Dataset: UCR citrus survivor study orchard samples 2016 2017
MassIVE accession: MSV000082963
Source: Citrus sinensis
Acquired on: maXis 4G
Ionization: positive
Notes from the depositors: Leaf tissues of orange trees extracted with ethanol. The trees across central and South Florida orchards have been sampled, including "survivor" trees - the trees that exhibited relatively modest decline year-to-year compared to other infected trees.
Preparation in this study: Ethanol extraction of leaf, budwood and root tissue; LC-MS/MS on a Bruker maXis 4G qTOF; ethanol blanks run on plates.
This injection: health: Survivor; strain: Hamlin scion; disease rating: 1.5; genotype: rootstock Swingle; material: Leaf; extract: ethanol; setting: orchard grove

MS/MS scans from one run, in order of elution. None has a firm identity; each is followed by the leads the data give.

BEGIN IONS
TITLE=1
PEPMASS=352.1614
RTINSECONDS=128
352.1584 27 C14H26NO9+ precursor
350.1440 21
347.1016 14
341.0754 19
337.0549 15
332.0669 23
323.0842 18
305.0923 16
299.1168 25
281.1031 26 C14H17O6+ loss of H9NO3
271.0664 14
266.0909 14
249.0585 71 C9H13O8+
231.0467 44
201.0435 17
195.1030 33 C11H15O3+
191.1419 21 C13H19O+
170.1533 18 C10H20NO+
165.0909 16 C10H13O2+
159.0295 23 C6H7O5+
153.0921 18 C9H13O2+
147.0272 16 C5H7O5+
145.0489 79 C6H9O4+
127.0384 100 C6H7O3+
109.0293 31 C6H5O2+
105.0203 47
87.0077 26 C3H3O3+
85.0282 23 C4H5O2+
END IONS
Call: Ion formula C14H26NO9+; adduct and structure open. A better scan would help confirm this.

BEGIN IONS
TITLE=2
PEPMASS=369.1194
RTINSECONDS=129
369.1189 100 C17H21O9+ precursor
367.1430 8
351.1073 20 C17H19O8+ loss of H2O
348.1244 5
348.0720 5
346.1078 5
333.0943 7 C17H17O7+ loss of 2 H2O
309.1002 6
281.1137 4
272.1303 4
259.1017 5
251.0748 4 C9H15O8+
249.0618 4 C9H13O8+
235.0989 9
216.0620 5
215.0538 6 C9H11O6+
207.0672 15
193.0862 23 C11H13O3+
177.0957 4
175.0393 6 C10H7O3+
145.0492 5 C6H9O4+
145.0273 5 C9H5O2+
137.0580 6
131.0373 5
113.0234 15 C5H5O3+
97.0289 9 C5H5O2+
91.0546 48 C7H7+
85.0268 4
END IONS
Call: Ion formula probably C17H21O9+. A better scan would help confirm this.

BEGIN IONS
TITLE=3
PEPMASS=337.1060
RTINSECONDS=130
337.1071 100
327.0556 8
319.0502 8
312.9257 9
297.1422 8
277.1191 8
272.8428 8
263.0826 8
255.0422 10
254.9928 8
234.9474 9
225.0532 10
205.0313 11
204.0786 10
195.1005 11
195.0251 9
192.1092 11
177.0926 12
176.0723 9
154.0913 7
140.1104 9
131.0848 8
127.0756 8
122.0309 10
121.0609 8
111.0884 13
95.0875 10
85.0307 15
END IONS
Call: Ion formula C18H18NaO5+; adduct and structure open. Another ion of the same compound would help confirm this.

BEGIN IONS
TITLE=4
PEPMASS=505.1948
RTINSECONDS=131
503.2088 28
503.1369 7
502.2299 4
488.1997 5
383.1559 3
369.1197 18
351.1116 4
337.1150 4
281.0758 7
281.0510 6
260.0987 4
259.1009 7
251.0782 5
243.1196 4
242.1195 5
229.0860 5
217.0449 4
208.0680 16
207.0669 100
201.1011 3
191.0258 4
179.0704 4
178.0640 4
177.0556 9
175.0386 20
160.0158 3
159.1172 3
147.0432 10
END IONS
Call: Ion formula probably C22H33O13+. A better scan would help confirm this.

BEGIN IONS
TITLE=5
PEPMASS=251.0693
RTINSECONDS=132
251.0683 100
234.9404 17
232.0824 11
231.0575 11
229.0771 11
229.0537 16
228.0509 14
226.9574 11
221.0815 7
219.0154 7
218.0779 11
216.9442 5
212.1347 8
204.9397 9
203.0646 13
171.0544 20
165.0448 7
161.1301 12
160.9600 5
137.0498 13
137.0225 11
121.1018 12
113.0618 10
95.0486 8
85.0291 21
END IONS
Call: Ion formula probably C14H12NaO3+. Another ion of the same compound would help confirm this. Much of the strong signal is not assigned to this ion.

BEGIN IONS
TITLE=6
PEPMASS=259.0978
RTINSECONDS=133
259.0977 100 C15H15O4+ precursor
254.9548 1
252.9628 1
247.0914 1
244.0715 2
241.0939 1
237.0766 1
234.9516 2
231.0675 2
230.0580 2
229.0510 17 C13H9O4+ loss of C2H6
228.0773 2
227.0697 5 C14H11O3+ loss of CH4O
219.0190 1
217.0513 4
215.0354 1 C12H7O4+ loss of C3H8
205.0506 6 C11H9O4+ loss of C4H6
202.0677 2
202.0258 2
201.0573 3
189.0557 4 C11H9O3+ loss of C4H6O
187.0405 1
177.0089 1
174.0298 1
166.8899 1
158.9992 2
145.0706 1
87.0435 1 C4H7O2+
END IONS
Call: Likely formula C15H14O4 ([M+H]+, ion C15H15O4+).
Chance of each structure for C15H14O4 [M+H]+: Xanthoxyletin, COc1c2c(cc3oc(=O)ccc13)OC(C)(C)C=C2, p=0.07 | 5-Methoxyseselin, COc1cc2c(c3oc(=O)ccc13)C=CC(C)(C)O2, p=0.05 | Alloxanthoxyletin, COc1cc2oc(=O)ccc2c2c1C=CC(C)(C)O2, p=0.04 | other, p=0.84

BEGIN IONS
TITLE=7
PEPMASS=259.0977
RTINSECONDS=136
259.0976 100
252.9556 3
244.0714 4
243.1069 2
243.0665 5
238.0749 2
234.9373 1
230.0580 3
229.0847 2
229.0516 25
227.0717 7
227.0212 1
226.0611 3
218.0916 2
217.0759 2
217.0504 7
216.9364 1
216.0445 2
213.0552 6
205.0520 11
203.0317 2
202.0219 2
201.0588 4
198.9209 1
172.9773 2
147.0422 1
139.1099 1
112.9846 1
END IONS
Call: Ion formula C15H15O4+; adduct and structure open. A better scan would help confirm this.

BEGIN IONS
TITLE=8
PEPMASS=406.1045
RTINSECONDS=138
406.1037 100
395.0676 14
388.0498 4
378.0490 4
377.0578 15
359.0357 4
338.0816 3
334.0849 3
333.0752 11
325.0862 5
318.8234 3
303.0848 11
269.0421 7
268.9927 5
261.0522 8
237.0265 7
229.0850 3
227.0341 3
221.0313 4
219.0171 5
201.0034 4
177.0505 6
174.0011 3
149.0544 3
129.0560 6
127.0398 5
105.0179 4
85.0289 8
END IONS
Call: Small ions: 105.0179 C3H5O4+, 85.0289 C4H5O2+. Formula: undetermined. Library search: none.

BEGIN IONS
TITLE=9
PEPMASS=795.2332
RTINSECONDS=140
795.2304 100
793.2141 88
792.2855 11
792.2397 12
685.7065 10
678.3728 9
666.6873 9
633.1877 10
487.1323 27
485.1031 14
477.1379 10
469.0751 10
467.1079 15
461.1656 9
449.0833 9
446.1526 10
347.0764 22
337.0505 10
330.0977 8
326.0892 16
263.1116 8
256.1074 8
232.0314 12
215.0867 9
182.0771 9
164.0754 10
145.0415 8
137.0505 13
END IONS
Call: Ion formula probably C34H44NaO20+. A better scan would help confirm this.

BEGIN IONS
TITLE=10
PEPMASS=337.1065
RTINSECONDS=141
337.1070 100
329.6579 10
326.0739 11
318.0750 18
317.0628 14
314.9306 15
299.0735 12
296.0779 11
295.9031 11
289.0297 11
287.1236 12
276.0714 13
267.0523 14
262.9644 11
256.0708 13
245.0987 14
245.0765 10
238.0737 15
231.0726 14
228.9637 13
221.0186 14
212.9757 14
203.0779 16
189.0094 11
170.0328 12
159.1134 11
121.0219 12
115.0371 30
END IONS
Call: Formula: undetermined. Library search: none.

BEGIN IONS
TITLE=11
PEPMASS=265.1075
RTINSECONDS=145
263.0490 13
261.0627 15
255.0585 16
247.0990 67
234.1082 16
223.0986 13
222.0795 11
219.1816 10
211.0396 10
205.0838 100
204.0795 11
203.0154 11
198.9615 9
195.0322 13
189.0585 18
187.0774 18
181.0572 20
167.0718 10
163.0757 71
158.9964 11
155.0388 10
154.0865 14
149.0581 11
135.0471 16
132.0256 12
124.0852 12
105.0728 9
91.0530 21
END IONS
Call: Ion formula probably C14H17O5+. Much of the strong signal is not assigned to this ion.

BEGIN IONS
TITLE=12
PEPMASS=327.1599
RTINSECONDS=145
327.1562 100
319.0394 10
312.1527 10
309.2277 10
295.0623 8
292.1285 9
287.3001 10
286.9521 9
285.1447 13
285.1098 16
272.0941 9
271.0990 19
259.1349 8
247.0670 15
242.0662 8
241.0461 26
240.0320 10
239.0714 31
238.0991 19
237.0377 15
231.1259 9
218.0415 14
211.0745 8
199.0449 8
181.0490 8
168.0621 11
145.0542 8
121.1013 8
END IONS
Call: Ion formula probably C20H23O4+.

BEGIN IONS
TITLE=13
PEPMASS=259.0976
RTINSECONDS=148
259.0974 100 C15H15O4+ precursor
252.9503 2
244.0748 3
243.0641 3 C14H11O4+ loss of CH4
234.9475 2
231.0681 2
230.0571 3
229.0848 3 C14H13O3+ loss of CH2O
229.0471 13 C13H9O4+ loss of C2H6
227.0733 5
226.0576 1
223.0950 1
217.0814 2
217.0505 5 C12H9O4+ loss of C3H6
216.0767 2
216.0437 1
213.0571 2
208.9961 1
205.0501 3 C11H9O4+ loss of C4H6
203.0339 1 C11H7O4+ loss of C4H8
202.0345 1
201.0570 5
189.0533 3 C11H9O3+ loss of C4H6O
187.0383 2 C11H7O3+ loss of C4H8O
185.0603 1 C12H9O2+ loss of C3H6O2
177.0561 2
161.0549 1
83.9091 1
END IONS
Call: Likely formula C15H14O4 ([M+H]+, ion C15H15O4+).
Chance of each structure for C15H14O4 [M+H]+: Xanthoxyletin, COc1c2c(cc3oc(=O)ccc13)OC(C)(C)C=C2, p=0.24 | 5-Methoxyseselin, COc1cc2c(c3oc(=O)ccc13)C=CC(C)(C)O2, p=0.07 | other, p=0.69

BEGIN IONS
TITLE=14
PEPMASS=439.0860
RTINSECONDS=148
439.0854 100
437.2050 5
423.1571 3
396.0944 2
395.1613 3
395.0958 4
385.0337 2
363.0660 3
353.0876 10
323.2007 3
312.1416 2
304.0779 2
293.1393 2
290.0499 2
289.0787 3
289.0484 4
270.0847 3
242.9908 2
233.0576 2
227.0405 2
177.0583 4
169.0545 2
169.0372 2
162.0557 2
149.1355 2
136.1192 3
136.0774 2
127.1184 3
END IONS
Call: Ion formula C17H20NaO12+; adduct and structure open. A better scan would help confirm this.

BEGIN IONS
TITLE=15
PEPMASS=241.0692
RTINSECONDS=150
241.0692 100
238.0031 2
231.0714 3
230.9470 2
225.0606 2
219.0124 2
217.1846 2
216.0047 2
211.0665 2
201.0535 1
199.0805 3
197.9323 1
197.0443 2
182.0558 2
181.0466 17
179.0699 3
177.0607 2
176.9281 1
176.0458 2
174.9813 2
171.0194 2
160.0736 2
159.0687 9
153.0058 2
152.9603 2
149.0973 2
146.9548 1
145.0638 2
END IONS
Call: Ion formula C9H14NaO6+; adduct and structure open. A better scan would help confirm this.
